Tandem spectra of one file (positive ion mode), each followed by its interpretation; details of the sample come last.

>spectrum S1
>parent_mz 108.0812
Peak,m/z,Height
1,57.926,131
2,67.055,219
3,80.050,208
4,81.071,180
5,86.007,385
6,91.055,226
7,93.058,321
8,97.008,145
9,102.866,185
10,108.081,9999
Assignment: Best ion formula, uncertain: C7H10N+. RT 8.1 min. Energy setting: 30.
Peaks:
67.055 C5H7+ (C2H3N lost)
80.050 C5H6N+ (C2H4 lost)
81.071 C6H9+ (HCN lost)
91.055 C7H7+ (NH3 lost)
93.058 C6H7N+•
108.081 C7H10N+ (precursor)

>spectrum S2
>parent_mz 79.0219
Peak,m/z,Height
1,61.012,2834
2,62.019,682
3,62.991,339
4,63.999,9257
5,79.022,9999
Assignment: Best ion formula, uncertain: C2H7OS+. RT 8.1 min. Energy setting: 30.
Peaks:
61.012 C2H5S+ (H2O lost)
79.022 C2H7OS+ (precursor)
Chance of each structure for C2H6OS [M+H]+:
Dimethyl sulfoxide, C[S+](C)[O-] (41%)
2-Mercaptoethanol, OCCS (4%)
other (55%)

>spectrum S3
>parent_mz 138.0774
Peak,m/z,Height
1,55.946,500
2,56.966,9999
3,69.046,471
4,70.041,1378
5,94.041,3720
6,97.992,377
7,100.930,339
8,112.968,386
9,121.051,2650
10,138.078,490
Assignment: Composition C5H8N5+; not identified further. The spectrum may be mixed. RT 8.2 min. Energy setting: 30.

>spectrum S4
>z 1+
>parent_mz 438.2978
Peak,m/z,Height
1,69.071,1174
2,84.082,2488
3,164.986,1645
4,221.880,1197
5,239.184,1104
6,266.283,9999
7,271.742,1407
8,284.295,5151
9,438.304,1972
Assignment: Composition C21H45NO6P+; not identified further. A better scan would help confirm this. RT 8.2 min. Energy setting: 30.

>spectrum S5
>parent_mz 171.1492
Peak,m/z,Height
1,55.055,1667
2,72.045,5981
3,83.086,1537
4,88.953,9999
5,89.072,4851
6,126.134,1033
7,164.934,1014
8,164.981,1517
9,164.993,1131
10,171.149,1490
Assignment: Tentatively 3-Cyclohexyl-1,1-dimethylurea, CN(C)C(=O)NC1CCCCC1 (C9H18N2O, [M+H]+). RT 8.2 min. Energy setting: 30.

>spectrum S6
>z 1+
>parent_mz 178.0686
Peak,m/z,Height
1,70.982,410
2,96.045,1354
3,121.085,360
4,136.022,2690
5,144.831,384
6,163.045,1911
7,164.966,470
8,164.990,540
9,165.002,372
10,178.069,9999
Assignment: Composition C10H12NS+; not identified further. A better scan would help confirm this. RT 8.2 min. Energy setting: 30.
Peaks:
136.022 C7H6NS+ (C3H6 lost)
163.045 C9H9NS+•
178.069 C10H12NS+ (precursor)

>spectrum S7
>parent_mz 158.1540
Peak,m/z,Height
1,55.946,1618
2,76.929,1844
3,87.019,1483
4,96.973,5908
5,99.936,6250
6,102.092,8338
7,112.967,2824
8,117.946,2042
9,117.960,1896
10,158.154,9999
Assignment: Likely formula C9H19NO ([M+H]+, ion C9H20NO+). The spectrum may be mixed. RT 8.2 min. Energy setting: 30.

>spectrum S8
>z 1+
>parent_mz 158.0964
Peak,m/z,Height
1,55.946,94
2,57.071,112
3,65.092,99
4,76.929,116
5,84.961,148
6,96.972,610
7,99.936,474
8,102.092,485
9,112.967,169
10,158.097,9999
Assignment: Composition C11H12N+; not identified further. Possibly formed in the source. RT 8.2 min. Energy setting: 30.

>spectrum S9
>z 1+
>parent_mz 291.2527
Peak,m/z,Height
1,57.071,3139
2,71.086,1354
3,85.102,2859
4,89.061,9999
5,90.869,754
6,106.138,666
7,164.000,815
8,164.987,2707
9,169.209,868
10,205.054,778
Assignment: [M+H]+ of C16H34O4; a weak lead is 2-[2-(2-decoxyethoxy)ethoxy]ethanol, CCCCCCCCCCOCCOCCOCCO or something close to it. RT 8.2 min. Energy setting: 30.
Peaks:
57.071 C4H9+
71.086 C5H11+
85.102 C6H13+
Chance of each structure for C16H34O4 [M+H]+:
2-[2-(2-decoxyethoxy)ethoxy]ethanol, CCCCCCCCCCOCCOCCOCCO (68%)
other (32%)

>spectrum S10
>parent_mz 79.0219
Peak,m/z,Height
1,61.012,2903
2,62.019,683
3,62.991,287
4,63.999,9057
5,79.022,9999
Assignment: Best ion formula, uncertain: C2H7OS+. RT 8.3 min. Energy setting: 30.
Peaks:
61.012 C2H5S+ (H2O lost)
79.022 C2H7OS+ (precursor)
Chance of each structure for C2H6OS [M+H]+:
Dimethyl sulfoxide, C[S+](C)[O-] (41%)
2-Mercaptoethanol, OCCS (4%)
other (55%)

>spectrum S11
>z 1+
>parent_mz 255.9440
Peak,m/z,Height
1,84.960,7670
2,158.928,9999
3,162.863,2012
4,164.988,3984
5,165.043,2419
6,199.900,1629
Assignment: Reads as inorganic or metal-containing ion. RT 8.3 min. Energy setting: 30.

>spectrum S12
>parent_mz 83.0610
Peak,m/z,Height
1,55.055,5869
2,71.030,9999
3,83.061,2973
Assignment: Best ion formula, uncertain: C4H7N2+. The spectrum may be mixed. RT 8.3 min. Energy setting: 30.

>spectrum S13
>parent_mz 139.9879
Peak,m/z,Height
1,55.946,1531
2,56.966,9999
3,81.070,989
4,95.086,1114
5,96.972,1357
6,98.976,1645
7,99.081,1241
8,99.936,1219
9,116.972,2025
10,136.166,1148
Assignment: Reads as inorganic or metal-containing ion. RT 8.3 min. Energy setting: 30.

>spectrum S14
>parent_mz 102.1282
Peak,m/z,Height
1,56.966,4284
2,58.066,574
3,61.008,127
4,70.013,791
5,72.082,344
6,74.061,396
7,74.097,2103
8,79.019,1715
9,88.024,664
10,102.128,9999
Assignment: Best ion formula, uncertain: C6H16N+. This spectrum alone may not be enough to confirm it. The spectrum may be mixed. RT 8.3 min. Energy setting: 30.

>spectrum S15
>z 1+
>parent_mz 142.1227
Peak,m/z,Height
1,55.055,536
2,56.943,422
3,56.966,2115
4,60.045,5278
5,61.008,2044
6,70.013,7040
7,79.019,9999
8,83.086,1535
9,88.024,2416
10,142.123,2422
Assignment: Composition C8H16NO+; not identified further. Some main peaks are unassigned, so the spectrum may be mixed. RT 8.4 min. Energy setting: 30.

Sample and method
Organism: Homo sapiens
Mass spectrometer: Thermo Q Exactive Orbitrap
Material: cultured cells
Method: positive mode, reversed phase
Time: 24 h
Strain: T24 bladder cancer cell line
Run details: sample source: T24 cells; chromatography: Reversed phase; Acquity UPLC HSS T3 (150 x 2.1mm,1.8um)
Dataset: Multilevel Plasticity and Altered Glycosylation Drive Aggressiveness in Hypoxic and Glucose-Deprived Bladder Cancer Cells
